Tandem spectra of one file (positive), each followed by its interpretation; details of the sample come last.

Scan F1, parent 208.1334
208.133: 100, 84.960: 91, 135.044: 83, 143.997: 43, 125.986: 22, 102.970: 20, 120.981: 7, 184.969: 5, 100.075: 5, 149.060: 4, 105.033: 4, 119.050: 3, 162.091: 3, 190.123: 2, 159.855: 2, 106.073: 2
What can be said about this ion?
Ion formula C12H18NO2+; adduct and structure open. Retention 5.2 min.

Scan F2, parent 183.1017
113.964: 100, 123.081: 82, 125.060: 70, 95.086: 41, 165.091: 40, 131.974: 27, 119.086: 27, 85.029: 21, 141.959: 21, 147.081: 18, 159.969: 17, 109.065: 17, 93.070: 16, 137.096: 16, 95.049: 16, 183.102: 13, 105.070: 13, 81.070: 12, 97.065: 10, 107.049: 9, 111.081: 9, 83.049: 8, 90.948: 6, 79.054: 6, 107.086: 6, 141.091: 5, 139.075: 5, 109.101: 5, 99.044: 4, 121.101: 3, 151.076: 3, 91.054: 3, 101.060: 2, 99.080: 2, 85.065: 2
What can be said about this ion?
C10H15O3+; most likely C10H14O3 as [M+H]+. No structure assigned. Estimated probability 0.81. Retention 4.6 min.
Annotated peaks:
79.054: C6H7+
81.070: C6H9+
83.049: C5H7O+
85.029: C4H5O2+ loss of C6H10O
93.070: C7H9+ loss of C3H6O3
95.049: C6H7O+ loss of C4H8O2
95.086: C7H11+ loss of C3H4O3
97.065: C6H9O+ loss of C4H6O2
105.070: C8H9+ loss of C2H6O3
107.049: C7H7O+ loss of C3H8O2
107.086: C8H11+ loss of C2H4O3
109.065: C7H9O+ loss of C3H6O2
109.101: C8H13+ loss of C2H2O3
111.081: C7H11O+ loss of C3H4O2
119.086: C9H11+ loss of CH2O2 + H2O
123.081: C8H11O+ loss of C2H4O2
125.060: C7H9O2+ loss of C3H6O
137.096: C9H13O+ loss of CH2O2
139.075: C8H11O2+ loss of C2H4O
141.091: C8H13O2+ loss of C2H2O
147.081: C10H11O+ loss of 2 H2O
165.091: C10H13O2+ loss of H2O
183.102: precursor

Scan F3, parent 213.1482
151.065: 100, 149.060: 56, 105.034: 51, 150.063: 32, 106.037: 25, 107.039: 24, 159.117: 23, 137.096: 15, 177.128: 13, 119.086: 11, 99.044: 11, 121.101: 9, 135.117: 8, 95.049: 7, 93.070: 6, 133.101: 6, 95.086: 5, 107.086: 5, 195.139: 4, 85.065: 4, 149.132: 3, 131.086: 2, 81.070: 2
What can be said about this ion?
C12H21O3+; most likely C12H20O3 as [M+H]+. No structure assigned. Some main peaks are unassigned, so the spectrum may be mixed. Retention 5.9 min.

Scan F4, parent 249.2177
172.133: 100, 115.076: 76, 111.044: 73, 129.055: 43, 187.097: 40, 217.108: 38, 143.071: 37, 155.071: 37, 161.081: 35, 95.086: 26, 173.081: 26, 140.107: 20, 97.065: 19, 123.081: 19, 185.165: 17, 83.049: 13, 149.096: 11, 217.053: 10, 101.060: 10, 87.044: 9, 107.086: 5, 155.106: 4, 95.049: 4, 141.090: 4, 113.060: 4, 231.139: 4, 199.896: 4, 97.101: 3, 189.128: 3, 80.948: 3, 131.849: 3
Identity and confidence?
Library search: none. Candidate ion formulas, none certain: C12H29N2O3+, score 0.09. Retention 4.9 min.

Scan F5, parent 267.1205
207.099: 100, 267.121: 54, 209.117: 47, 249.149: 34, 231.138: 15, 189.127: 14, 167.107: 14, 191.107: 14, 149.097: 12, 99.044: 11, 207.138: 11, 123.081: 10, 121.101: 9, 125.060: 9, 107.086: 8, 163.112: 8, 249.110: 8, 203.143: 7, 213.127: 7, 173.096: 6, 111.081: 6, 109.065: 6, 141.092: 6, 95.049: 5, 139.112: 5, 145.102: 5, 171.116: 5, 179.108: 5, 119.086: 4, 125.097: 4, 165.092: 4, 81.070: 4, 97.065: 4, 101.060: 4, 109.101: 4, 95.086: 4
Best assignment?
C12H20NaO5+; most likely C12H20O5 as [M+Na]+. No structure assigned. Estimated probability 0.84. Retention 5.4 min.
Annotated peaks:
81.070: C6H9+
95.049: C6H7O+
97.065: C6H9O+
99.044: C5H7O2+
101.060: C5H9O2+
107.086: C8H11+
109.065: C7H9O+
109.101: C8H13+
111.081: C7H11O+
119.086: C9H11+
121.101: C9H13+
123.081: C8H11O+
125.060: C7H9O2+
125.097: C8H13O+
139.112: C9H15O+
141.092: C8H13O2+
145.102: C11H13+
149.097: C10H13O+
163.112: C11H15O+
165.092: C10H13O2+
167.107: C10H15O2+
173.096: C12H13O+ loss of H7NaO4
191.107: C12H15O2+ loss of H5NaO3
207.099: C10H16NaO3+ loss of C2H4O2
209.117: C12H17O3+ loss of H3NaO2
249.110: C12H18NaO4+ loss of H2O
267.121: precursor

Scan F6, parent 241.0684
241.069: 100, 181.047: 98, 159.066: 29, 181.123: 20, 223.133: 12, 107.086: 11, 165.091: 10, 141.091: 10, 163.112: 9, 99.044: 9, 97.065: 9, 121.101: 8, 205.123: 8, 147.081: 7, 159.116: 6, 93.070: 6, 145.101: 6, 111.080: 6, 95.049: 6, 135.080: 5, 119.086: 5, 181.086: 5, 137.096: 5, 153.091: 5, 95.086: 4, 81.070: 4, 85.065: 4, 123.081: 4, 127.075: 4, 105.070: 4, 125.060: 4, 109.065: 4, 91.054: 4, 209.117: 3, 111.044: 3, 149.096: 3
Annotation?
C9H14NaO6+; most likely C9H14O6 as [M+Na]+. No structure assigned. Estimated probability 0.90. Retention 5.3 min.
Annotated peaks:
81.070: C6H9+
85.065: C5H9O+
93.070: C7H9+
95.049: C6H7O+
95.086: C7H11+
97.065: C6H9O+
99.044: C5H7O2+
105.070: C8H9+
111.080: C7H11O+
123.081: C8H11O+
125.060: C7H9O2+
127.075: C7H11O2+
159.066: C7H11O4+ loss of C2H3NaO2
181.047: C7H10NaO4+ loss of C2H4O2
241.069: precursor
Ranked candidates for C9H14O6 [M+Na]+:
triacetin, CC(=O)OCC(COC(C)=O)OC(C)=O 0.34
3-acetyloxy-2-(acetyloxymethyl)-2-methylpropanoic acid, CC(=O)OCC(C)(COC(C)=O)C(=O)O 0.05
not listed 0.61

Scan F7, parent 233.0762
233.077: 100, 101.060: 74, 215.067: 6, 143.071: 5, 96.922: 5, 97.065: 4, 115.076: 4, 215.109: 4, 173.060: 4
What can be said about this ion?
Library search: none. Candidate ion formulas, none certain: C10H18O2PS+, score 0.14. Fragments with one fitting formula: 101.060 C5H9O2+. Retention 5.4 min.

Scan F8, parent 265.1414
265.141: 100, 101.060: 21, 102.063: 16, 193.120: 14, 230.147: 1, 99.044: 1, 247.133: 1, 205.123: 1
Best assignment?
C13H22NaO4+; most likely C13H22O4 as [M+Na]+. No structure assigned. Estimated probability 0.80. Retention 5.5 min.
Annotated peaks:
99.044: C5H7O2+
101.060: C5H9O2+
193.120: C10H18NaO2+ loss of C3H4O2
265.141: precursor

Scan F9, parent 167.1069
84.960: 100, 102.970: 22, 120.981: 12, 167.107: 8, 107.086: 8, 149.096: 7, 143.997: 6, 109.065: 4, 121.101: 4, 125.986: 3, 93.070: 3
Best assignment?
Ion formula probably C10H15O2+. Some main peaks are unassigned, so the spectrum may be mixed. Retention 5.1 min.

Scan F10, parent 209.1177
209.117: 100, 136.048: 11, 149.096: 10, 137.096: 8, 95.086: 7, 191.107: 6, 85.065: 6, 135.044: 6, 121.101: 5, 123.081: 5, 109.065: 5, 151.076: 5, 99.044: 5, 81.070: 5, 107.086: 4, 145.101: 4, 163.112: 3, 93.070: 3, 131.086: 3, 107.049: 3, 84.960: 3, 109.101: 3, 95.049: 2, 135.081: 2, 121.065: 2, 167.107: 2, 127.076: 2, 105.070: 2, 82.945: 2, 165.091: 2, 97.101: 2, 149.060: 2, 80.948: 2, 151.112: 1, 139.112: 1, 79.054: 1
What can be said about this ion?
Ion formula C12H17O3+; adduct and structure open. Estimated probability 0.98. Retention 5.2 min.
Annotated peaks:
79.054: C6H7+
81.070: C6H9+
85.065: C5H9O+
93.070: C7H9+
95.049: C6H7O+
95.086: C7H11+
97.101: C7H13+
99.044: C5H7O2+
105.070: C8H9+
107.049: C7H7O+
107.086: C8H11+
109.065: C7H9O+
109.101: C8H13+
121.065: C8H9O+ loss of C4H8O2
121.101: C9H13+ loss of C3H4O3
123.081: C8H11O+ loss of C4H6O2
127.076: C7H11O2+ loss of C5H6O
131.086: C10H11+ loss of C2H6O3
135.044: C8H7O2+ loss of C4H10O
135.081: C9H11O+ loss of C3H6O2
137.096: C9H13O+ loss of C3H4O2
139.112: C9H15O+ loss of C3H2O2
145.101: C11H13+ loss of CH2O2 + H2O
149.060: C9H9O2+ loss of C3H8O
149.096: C10H13O+ loss of C2H4O2
151.076: C9H11O2+ loss of C3H6O
151.112: C10H15O+ loss of C2H2O2
163.112: C11H15O+ loss of CH2O2
165.091: C10H13O2+ loss of C2H4O
167.107: C10H15O2+ loss of C2H2O
191.107: C12H15O2+ loss of H2O
209.117: precursor

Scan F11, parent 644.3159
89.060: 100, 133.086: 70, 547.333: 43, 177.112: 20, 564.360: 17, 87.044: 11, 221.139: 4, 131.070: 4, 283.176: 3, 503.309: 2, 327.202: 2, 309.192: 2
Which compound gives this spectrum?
[M+NH4]+ of C24H50O16S; best candidate, uncertain: O=S(=O)(O)OCCOCCOCCOCCOCCOCCOCCOCCOCCOCCOCCOCCO. Estimated probability 0.64. Retention 4.3 min.
Annotated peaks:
87.044: C4H7O2+
89.060: C4H9O2+
133.086: C6H13O3+
177.112: C8H17O4+
221.139: C10H21O5+
547.333: C24H51O13+ loss of H3NO3S
Ranked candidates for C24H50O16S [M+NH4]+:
O=S(=O)(O)OCCOCCOCCOCCOCCOCCOCCOCCOCCOCCOCCOCCO 0.64
not listed 0.36

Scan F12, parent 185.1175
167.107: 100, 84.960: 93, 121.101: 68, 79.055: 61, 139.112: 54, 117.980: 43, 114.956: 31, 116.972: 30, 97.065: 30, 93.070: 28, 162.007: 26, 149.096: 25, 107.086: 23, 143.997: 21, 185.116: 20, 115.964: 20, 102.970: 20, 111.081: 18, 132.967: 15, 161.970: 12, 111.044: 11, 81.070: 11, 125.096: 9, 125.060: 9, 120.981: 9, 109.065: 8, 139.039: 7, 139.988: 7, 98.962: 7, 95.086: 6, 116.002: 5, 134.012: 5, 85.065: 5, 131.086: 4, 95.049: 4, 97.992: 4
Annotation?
C10H17O3+; most likely C10H16O3 as [M+H]+. No structure assigned. Estimated probability 0.74. Retention 5.8 min.
Annotated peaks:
79.055: C6H7+
81.070: C6H9+
85.065: C5H9O+
93.070: C7H9+ loss of C3H8O3
95.049: C6H7O+ loss of C4H10O2
95.086: C7H11+ loss of C3H6O3
97.065: C6H9O+ loss of C4H8O2
107.086: C8H11+ loss of C2H6O3
109.065: C7H9O+ loss of C3H8O2
111.044: C6H7O2+ loss of C4H10O
111.081: C7H11O+ loss of C3H6O2
121.101: C9H13+ loss of CH2O2 + H2O
125.060: C7H9O2+ loss of C3H8O
125.096: C8H13O+ loss of C2H4O2
131.086: C10H11+ loss of 3 H2O
139.112: C9H15O+ loss of CH2O2
149.096: C10H13O+ loss of 2 H2O
167.107: C10H15O2+ loss of H2O
185.116: precursor

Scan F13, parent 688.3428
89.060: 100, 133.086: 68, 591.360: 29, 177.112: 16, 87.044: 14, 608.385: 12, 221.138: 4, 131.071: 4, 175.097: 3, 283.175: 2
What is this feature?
Ion formula probably C26H58NO17S+. Estimated probability 0.61. Retention 4.5 min.
Annotated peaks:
87.044: C4H7O2+
89.060: C4H9O2+
133.086: C6H13O3+
177.112: C8H17O4+
221.138: C10H21O5+
591.360: C26H55O14+ loss of H3NO3S
Ranked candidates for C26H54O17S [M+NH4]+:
O=S(=O)(O)OCCOCCOCCOCCOCCOCCOCCOCCOCCOCCOCCOCCOCCO 0.49
not listed 0.51

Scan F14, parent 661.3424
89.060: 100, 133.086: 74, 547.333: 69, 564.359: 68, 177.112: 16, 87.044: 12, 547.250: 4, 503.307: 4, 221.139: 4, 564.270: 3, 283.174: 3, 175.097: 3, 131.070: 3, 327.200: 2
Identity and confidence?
Ion formula probably C24H57N2O16S+. Another ion of the same compound would help confirm this. Estimated probability 0.78. Retention 4.3 min.
Annotated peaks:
87.044: C4H7O2+
89.060: C4H9O2+
133.086: C6H13O3+
177.112: C8H17O4+
221.139: C10H21O5+
503.307: C22H47O12+

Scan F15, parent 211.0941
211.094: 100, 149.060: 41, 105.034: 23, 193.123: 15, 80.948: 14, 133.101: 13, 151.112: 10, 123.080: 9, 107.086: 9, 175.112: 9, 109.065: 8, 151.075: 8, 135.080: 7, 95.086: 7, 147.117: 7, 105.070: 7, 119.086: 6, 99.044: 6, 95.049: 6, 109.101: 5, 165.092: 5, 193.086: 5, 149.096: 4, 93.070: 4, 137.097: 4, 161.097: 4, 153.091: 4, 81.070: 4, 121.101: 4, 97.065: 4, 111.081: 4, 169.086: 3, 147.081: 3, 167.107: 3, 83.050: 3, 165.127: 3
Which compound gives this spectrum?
Ion formula probably C9H16NaO4+. The call may need more than this one scan. Retention 5.0 min.

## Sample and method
Source given for the study: environmental samples
Instrument: Q Exactive
Sample: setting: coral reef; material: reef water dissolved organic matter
Dataset: Moorea2021 Diel PearlJam Recharge
Tags: Coral reefs, DOM
